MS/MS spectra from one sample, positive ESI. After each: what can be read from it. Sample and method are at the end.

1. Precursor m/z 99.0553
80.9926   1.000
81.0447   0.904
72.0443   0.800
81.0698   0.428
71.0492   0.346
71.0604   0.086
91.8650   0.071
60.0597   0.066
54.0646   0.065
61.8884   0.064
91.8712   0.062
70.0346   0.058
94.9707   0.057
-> Tentative composition C4H7N2O+. The call may need more than this one scan. Elutes at 13.1 min.

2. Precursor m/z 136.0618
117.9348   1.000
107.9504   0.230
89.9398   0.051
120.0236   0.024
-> Tentative composition C5H6N5+. Much of the strong signal is not assigned to this ion. Elutes at 13.6 min.

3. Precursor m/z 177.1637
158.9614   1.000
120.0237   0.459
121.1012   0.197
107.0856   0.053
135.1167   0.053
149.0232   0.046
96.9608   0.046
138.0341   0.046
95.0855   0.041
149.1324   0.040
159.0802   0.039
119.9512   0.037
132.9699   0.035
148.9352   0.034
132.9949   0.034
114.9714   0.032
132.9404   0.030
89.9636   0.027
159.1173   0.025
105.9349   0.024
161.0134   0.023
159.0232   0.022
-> Tentative composition C13H21+. Much of the strong signal is not assigned to this ion. Elutes at 13.6 min.

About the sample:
Source given for the study: environmental samples
Mass spectrometer: LTQ Orbitrap Velos Pro
Preparation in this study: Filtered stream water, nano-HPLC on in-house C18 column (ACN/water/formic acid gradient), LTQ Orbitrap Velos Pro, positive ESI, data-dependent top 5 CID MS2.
Material: stream water
Time: day 21
Setting: West Elk stream
Microcosm type: biotic
Health: hydraulic fracturing unimpacted
Treatment: DBNPA biocide
Project: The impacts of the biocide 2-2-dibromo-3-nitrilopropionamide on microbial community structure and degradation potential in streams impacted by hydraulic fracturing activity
